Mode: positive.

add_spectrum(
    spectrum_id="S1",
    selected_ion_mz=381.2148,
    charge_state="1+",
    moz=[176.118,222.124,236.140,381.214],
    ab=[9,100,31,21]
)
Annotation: Tentative formulas, best first: C18H29N4O5+ 0.18. Observed at 3.7 min.

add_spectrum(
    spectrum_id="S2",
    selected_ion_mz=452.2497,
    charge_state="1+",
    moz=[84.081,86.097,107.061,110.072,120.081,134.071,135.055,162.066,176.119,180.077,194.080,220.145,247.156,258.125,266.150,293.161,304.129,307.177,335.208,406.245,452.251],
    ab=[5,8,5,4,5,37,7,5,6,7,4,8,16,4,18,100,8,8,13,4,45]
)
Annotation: Tentative composition C20H38NO10+. This spectrum alone may not be enough to confirm it. Observed at 3.7 min.
Annotated peaks: 293.161 C13H25O7+; 307.177 C14H27O7+; 335.208 C16H31O7+; 406.245 C19H36NO8+ loss of CH2O2; 452.251 C20H38NO10+ (precursor)

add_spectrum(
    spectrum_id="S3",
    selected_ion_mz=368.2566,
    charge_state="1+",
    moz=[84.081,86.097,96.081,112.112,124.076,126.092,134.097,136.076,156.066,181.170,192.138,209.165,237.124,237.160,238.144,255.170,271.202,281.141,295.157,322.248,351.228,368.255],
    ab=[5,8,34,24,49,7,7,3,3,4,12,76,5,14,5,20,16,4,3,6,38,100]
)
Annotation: Tentative composition C19H34N3O4+. Observed at 3.7 min.
Annotated peaks: 84.081 C5H10N+; 86.097 C5H12N+; 96.081 C6H10N+; 112.112 C7H14N+; 124.076 C7H10NO+; 126.092 C7H12NO+; 134.097 C9H12N+; 136.076 C8H10NO+; 156.066 C7H10NO3+; 181.170 C11H21N2+; 192.138 C12H18NO+; 209.165 C12H21N2O+; 237.124 C12H17N2O3+; 237.160 C13H21N2O2+; 238.144 C13H20NO3+; 255.170 C13H23N2O3+; 271.202 C14H27N2O3+ loss of C5H7NO; 322.248 C18H32N3O2+ loss of CH2O2; 351.228 C19H31N2O4+ loss of NH3; 368.255 C19H34N3O4+ (precursor)

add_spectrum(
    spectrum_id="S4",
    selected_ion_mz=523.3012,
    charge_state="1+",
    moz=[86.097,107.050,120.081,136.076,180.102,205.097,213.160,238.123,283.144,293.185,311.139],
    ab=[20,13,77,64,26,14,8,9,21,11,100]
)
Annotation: Fragments with one fitting formula: 136.076 C8H10NO+, 120.081 C8H10N+, 107.050 C7H7O+, 86.097 C5H12N+. Often a marker: 136.076 (tyrosine immonium), 120.081 (phenylalanine immonium), 86.097 (leucine or isoleucine immonium); isomers are possible. Observed at 3.7 min.

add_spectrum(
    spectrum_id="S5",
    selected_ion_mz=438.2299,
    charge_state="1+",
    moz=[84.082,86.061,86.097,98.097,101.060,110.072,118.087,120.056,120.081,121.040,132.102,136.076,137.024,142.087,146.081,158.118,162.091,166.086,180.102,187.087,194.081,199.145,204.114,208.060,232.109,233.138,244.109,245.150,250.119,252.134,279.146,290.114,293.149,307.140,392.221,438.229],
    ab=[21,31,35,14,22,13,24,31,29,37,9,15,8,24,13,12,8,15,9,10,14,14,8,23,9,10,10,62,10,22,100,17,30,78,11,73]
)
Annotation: Fragments with one fitting formula: 158.118 C8H16NO2+, 146.081 C6H12NO3+, 142.087 C7H12NO2+, 136.076 C8H10NO+, 132.102 C6H14NO2+, 120.081 C8H10N+, 120.056 C6H6N3+, 118.087 C5H12NO2+, 101.060 C5H9O2+, 98.097 C6H12N+, 86.097 C5H12N+, 86.061 C4H8NO+, 84.082 C5H10N+. Often a marker: 120.081 (phenylalanine immonium), 86.097 (leucine or isoleucine immonium), 84.082 (lysine or pipecolate immonium); isomers are possible. Observed at 3.7 min.

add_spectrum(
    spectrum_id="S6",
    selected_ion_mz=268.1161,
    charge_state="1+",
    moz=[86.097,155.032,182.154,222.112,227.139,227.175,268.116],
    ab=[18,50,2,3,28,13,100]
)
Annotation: Likely formula C11H19NO5 ([M+Na]+, ion C11H19NNaO5+). Another ion of the same compound would help confirm this. Observed at 3.8 min.
Annotated peaks: 86.097 C5H12N+; 155.032 C5H8NaO4+; 268.116 C11H19NNaO5+ (precursor)

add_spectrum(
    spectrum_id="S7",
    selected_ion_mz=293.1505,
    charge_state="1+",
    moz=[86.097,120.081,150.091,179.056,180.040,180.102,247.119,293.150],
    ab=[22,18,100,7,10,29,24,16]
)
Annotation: Fragments with one fitting formula: 120.081 C8H10N+, 86.097 C5H12N+. Often a marker: 120.081 (phenylalanine immonium), 86.097 (leucine or isoleucine immonium); isomers are possible. Tentative formulas, best first: C15H21N2O4+ 0.35. Observed at 3.8 min.

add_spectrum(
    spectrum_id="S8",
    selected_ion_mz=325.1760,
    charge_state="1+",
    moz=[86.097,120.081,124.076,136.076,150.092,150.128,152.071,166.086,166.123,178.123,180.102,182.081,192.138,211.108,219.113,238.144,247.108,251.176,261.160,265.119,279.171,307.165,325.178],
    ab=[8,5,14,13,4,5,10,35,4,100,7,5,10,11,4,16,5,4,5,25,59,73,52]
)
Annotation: Tentative composition C16H25N2O5+. This scan alone may not settle the call. Observed at 3.8 min.
Annotated peaks: 86.097 C5H12N+; 120.081 C8H10N+; 124.076 C7H10NO+; 136.076 C8H10NO+; 150.092 C9H12NO+; 150.128 C10H16N+; 152.071 C8H10NO2+; 166.086 C9H12NO2+; 166.123 C10H16NO+; 178.123 C11H16NO+; 180.102 C10H14NO2+; 182.081 C9H12NO3+; 192.138 C12H18NO+; 211.108 C10H15N2O3+; 219.113 C12H15N2O2+; 238.144 C13H20NO3+ loss of C3H5NO2; 247.108 C13H15N2O3+ loss of C3H10O2; 251.176 C14H23N2O2+ loss of C2H2O3; 261.160 C15H21N2O2+ loss of CH2O2 + H2O; 265.119 C13H17N2O4+ loss of C3H8O; 279.171 C15H23N2O3+ loss of CH2O2; 307.165 C16H23N2O4+ loss of H2O; 325.178 C16H25N2O5+ (precursor)

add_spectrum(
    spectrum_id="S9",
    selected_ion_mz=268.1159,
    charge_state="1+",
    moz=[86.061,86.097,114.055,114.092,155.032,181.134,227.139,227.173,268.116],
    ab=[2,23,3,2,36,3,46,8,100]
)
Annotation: Likely formula C11H19NO5 ([M+Na]+, ion C11H19NNaO5+). Likely class: Carboxylic acids and derivatives. Another ion of the same compound would help confirm this. Observed at 3.9 min.
Annotated peaks: 86.061 C4H8NO+; 86.097 C5H12N+; 114.055 C5H8NO2+; 114.092 C6H12NO+; 155.032 C5H8NaO4+; 268.116 C11H19NNaO5+ (precursor)

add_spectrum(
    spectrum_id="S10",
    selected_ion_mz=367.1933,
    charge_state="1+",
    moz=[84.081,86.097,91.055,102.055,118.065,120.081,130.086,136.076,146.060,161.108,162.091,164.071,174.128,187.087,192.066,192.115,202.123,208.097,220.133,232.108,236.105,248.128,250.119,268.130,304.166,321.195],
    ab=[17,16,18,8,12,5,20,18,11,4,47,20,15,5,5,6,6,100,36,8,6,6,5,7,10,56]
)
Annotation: Fragments with one fitting formula: 174.128 C12H16N+, 136.076 C8H10NO+, 130.086 C6H12NO2+, 120.081 C8H10N+, 118.065 C8H8N+, 102.055 C4H8NO2+, 91.055 C7H7+, 86.097 C5H12N+, 84.081 C5H10N+. Often a marker: 136.076 (tyrosine immonium), 91.055 (benzyl or tropylium), 86.097 (leucine or isoleucine immonium); isomers are possible. Observed at 3.9 min.

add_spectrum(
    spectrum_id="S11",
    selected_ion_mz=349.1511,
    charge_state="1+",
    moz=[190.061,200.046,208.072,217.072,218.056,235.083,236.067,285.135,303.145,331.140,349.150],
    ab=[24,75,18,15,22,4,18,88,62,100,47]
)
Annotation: Composition C19H22N2NaO3+; not identified further. Another ion of the same compound would help confirm this. Observed at 3.9 min.

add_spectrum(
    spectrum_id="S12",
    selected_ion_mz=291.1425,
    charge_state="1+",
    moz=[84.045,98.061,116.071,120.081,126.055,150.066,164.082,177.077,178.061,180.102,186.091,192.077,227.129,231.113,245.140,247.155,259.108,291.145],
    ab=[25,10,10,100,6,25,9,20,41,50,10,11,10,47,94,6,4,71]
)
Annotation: Likely formula C14H18N4O3 ([M+H]+, ion C14H19N4O3+). Observed at 4.0 min.
Annotated peaks: 84.045 C4H6NO+; 98.061 C5H8NO+; 116.071 C5H10NO2+; 120.081 C8H10N+; 126.055 C6H8NO2+; 150.066 C7H8N3O+; 164.082 C8H10N3O+; 177.077 C8H9N4O+; 178.061 C8H8N3O2+; 180.102 C10H14NO2+; 186.091 C12H12NO+; 192.077 C9H10N3O2+ loss of C5H9NO; 227.129 C13H15N4+ loss of CH2O2 + H2O; 231.113 C13H15N2O2+ loss of CH4N2O; 245.140 C13H17N4O+ loss of CH2O2; 247.155 C13H19N4O+ loss of CO2; 291.145 C14H19N4O3+ (precursor)

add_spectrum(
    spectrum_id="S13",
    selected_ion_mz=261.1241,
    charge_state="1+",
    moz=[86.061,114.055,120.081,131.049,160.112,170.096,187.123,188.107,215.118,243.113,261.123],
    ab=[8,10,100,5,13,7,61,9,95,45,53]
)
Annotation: [M+H]+ of C14H16N2O3; probably cyclo(-L-Phe-D-6-Hyp), O=C1C(Cc2ccccc2)N=C(O)C2(O)CCCN12 or a near isomer. Likely class: Carboxylic acids and derivatives. Observed at 4.0 min.
Annotated peaks: 86.061 C4H8NO+; 114.055 C5H8NO2+; 120.081 C8H10N+; 131.049 C9H7O+; 160.112 C11H14N+; 170.096 C12H12N+ loss of C2H5NO3; 187.123 C12H15N2+ loss of C2H2O3; 188.107 C12H14NO+ loss of C2H3NO2; 215.118 C13H15N2O+ loss of CH2O2; 243.113 C14H15N2O2+ loss of H2O; 261.123 C14H17N2O3+ (precursor)
Possible structures for C14H16N2O3 [M+H]+ (probability): cyclo(Phe-4-Hyp), O=C1C(Cc2ccccc2)N=C(O)C2CC(O)CN12 (0.30); cyclo(-L-Phe-D-6-Hyp), O=C1C(Cc2ccccc2)N=C(O)C2(O)CCCN12 (0.22); O=C1NC(Cc2ccccc2)C(=O)N2CCC(O)C12 (0.08); 3S-hydroxylcyclo(S-Pro-S-Phe), O=C1NC(Cc2ccccc2)C(=O)N2C(O)CCC12 (0.06); something else (0.34)

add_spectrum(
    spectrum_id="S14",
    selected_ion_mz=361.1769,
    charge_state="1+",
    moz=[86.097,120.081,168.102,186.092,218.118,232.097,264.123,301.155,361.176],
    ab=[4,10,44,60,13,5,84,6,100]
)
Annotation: Tentative formulas, best first: C19H25N2O5+ 0.85. If right, neutral C19H24N2O5, [M+H]+. Under C19H25N2O5+: main product ions: 301.155 C17H21N2O3+, 264.123 C14H18NO4+, 232.097 C13H14NO3+, 218.118 C13H16NO2+, 186.092 C12H12NO+, 168.102 C9H14NO2+, 120.081 C8H10N+, 86.097 C5H12N+. Observed at 4.0 min.

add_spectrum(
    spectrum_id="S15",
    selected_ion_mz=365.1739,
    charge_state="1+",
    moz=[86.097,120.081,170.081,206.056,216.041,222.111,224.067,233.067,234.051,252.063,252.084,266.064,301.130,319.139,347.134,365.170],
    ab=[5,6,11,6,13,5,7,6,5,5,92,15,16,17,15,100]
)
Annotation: Fragments with one fitting formula: 120.081 C8H10N+, 86.097 C5H12N+. Observed at 4.1 min.

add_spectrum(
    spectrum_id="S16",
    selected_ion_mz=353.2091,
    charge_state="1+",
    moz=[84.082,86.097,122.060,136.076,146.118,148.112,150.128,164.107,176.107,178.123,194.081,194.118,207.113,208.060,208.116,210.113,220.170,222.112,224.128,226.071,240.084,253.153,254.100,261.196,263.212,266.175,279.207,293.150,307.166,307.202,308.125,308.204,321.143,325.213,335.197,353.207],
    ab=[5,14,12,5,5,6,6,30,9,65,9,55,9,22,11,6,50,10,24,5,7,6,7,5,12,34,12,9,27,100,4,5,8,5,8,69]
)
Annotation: Likely formula C18H28N2O5 ([M+H]+, ion C18H29N2O5+). Likely class: Carboxylic acids and derivatives. Observed at 4.1 min.
Annotated peaks: 84.082 C5H10N+; 86.097 C5H12N+; 122.060 C7H8NO+; 136.076 C8H10NO+; 146.118 C7H16NO2+; 148.112 C10H14N+; 150.128 C10H16N+; 164.107 C10H14NO+; 176.107 C11H14NO+; 178.123 C11H16NO+; 194.081 C10H12NO3+; 194.118 C11H16NO2+; 207.113 C11H15N2O2+; 208.060 C10H10NO4+; 210.113 C11H16NO3+; 220.170 C14H22NO+; 222.112 C12H16NO3+; 224.128 C12H18NO3+; 226.071 C10H12NO5+; 261.196 C16H25N2O+ loss of C2H4O4; 263.212 C16H27N2O+ loss of C2H2O4; 266.175 C15H24NO3+ loss of C3H5NO2; 279.207 C16H27N2O2+ loss of C2H2O3; 293.150 C15H21N2O4+ loss of C3H8O; 307.166 C16H23N2O4+ loss of C2H6O; 307.202 C17H27N2O3+ loss of CH2O2; 325.213 C17H29N2O4+ loss of CO; 335.197 C18H27N2O4+ loss of H2O; 353.207 C18H29N2O5+ (precursor)

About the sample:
Source: Alteromonas
Mass spectrometer: Q Exactive
Preparation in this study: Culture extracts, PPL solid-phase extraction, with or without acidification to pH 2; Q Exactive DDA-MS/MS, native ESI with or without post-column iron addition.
Medium: iron-supplemented medium
Extract: PPL SPE, acidified to pH 2
Genotype: wild type
Data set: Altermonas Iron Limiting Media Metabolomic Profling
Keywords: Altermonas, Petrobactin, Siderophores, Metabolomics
